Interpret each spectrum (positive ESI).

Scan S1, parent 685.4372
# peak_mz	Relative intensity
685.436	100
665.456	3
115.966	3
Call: Likely Tris(2,4-di-tert-butylphenyl)phosphate, CC(C)(C)c1ccc(OP(=O)(Oc2ccc(C(C)(C)C)cc2C(C)(C)C)Oc2ccc(C(C)(C)C)cc2C(C)(C)C)c(C(C)(C)C)c1 (C42H63O4P, [M+Na]+). This ion alone may not settle the call. Confidence 0.75. Eluted at 11.3 min.

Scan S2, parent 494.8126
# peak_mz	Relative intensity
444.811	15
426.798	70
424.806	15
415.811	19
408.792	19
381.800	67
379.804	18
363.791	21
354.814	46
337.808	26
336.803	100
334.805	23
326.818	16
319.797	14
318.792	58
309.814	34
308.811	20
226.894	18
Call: Likely inorganic or metal-containing ion. Confidence 0.80. Eluted at 12.1 min.

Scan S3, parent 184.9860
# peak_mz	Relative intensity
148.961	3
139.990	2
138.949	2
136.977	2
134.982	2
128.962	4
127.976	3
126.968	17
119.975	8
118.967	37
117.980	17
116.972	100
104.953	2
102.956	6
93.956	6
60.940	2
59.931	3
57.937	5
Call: Likely inorganic or metal-containing ion. Confidence 0.80. Eluted at 11.7 min.

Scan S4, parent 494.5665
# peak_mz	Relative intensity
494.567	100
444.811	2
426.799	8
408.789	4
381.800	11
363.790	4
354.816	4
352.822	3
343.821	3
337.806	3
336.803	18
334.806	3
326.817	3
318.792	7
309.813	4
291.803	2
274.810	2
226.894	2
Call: Likely inorganic or metal-containing ion. Confidence 0.80. Eluted at 12.0 min.

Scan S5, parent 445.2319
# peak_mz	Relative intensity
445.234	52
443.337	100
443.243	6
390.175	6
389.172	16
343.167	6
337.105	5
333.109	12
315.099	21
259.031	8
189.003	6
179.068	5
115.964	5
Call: Tentative composition C20H39NaO7P+. Eluted at 11.8 min.

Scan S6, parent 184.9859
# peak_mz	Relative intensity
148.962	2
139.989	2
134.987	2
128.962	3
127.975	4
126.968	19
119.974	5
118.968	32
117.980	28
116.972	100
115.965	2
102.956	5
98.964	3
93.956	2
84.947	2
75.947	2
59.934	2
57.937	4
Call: Likely inorganic or metal-containing ion. Confidence 0.80. Eluted at 11.2 min.

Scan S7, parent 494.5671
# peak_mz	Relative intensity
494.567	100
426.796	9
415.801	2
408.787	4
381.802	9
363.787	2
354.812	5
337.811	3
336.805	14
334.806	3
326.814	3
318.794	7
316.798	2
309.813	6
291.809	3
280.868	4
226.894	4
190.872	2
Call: Likely inorganic or metal-containing ion. Confidence 0.80. Eluted at 11.4 min.

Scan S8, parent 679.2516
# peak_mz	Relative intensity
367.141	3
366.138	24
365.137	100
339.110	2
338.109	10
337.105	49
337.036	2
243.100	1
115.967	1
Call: Candidate ion formulas, none certain: C40H39O10+ 0.15. Eluted at 11.7 min.

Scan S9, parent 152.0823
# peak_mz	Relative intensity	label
152.080	18
150.080	27
136.099	33
135.093	49
134.060	18
125.110	20
124.087	57	C6H10N3+ (loss of CO)
123.092	25
122.087	19
111.074	22
110.072	100	C5H8N3+ (loss of C2H2O)
109.078	43	C6H9N2+ (loss of HNCO)
107.061	25	C6H7N2+ (loss of CH3NO)
98.085	22
96.079	33	C6H10N+ (loss of CN2O)
96.046	17	C5H6NO+ (loss of C2H4N2)
Call: Ion C7H10N3O+, likely [M+H]+ of C7H9N3O; structure open. Confidence 0.86. Eluted at 12.1 min.
Chance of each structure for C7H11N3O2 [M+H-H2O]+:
  1-Methyl-L-histidine, Cn1cnc(CC(N)C(=O)O)c1: 17%
  not listed: 83%

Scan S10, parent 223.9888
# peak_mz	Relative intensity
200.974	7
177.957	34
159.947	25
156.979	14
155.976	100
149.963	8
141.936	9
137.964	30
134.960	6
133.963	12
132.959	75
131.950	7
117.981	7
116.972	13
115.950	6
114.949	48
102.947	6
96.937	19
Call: Likely inorganic or metal-containing ion. Confidence 0.80. Eluted at 12.1 min.

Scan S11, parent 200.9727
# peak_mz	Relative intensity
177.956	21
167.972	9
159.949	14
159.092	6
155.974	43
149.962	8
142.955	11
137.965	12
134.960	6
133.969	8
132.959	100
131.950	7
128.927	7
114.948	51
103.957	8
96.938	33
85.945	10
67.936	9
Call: Likely inorganic or metal-containing ion. Confidence 0.80. Eluted at 12.2 min.

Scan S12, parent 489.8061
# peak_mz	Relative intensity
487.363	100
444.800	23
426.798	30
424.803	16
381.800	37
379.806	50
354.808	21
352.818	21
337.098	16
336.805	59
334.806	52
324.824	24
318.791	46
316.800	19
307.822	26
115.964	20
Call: Likely inorganic or metal-containing ion. Confidence 0.80. Eluted at 12.1 min.

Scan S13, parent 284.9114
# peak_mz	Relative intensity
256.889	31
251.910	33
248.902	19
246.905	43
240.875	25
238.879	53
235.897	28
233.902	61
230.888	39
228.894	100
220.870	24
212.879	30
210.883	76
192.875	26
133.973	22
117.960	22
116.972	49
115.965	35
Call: Likely inorganic or metal-containing ion. Confidence 0.80. Eluted at 11.3 min.

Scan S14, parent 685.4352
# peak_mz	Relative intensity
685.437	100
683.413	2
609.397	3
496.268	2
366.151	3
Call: Tentative composition C42H63NaO4P+. This ion alone may not settle the call. Eluted at 11.4 min.

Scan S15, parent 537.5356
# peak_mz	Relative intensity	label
537.535	5	C34H69N2O2+ (precursor)
489.809	8
444.807	4
426.801	15
415.805	4
408.787	7
381.800	16
363.792	5
354.812	3
337.810	3
336.803	14
318.793	6
309.815	3
300.307	5
299.307	23	C18H39N2O+
283.283	24
282.280	100	C18H36NO+
281.296	15	C18H37N2+
Call: Tentatively N-[2-(hexadecanoylamino)ethyl]hexadecanamide, CCCCCCCCCCCCCCCC(=O)NCCNC(=O)CCCCCCCCCCCCCCC or a related isomer (C34H68N2O2, [M+H]+). Confidence 0.66. Eluted at 11.3 min.
Chance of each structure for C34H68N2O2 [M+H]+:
  N-[2-(hexadecanoylamino)ethyl]hexadecanamide, CCCCCCCCCCCCCCCC(=O)NCCNC(=O)CCCCCCCCCCCCCCC: 66%
  not listed: 34%

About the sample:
Instrument: maXis
Sample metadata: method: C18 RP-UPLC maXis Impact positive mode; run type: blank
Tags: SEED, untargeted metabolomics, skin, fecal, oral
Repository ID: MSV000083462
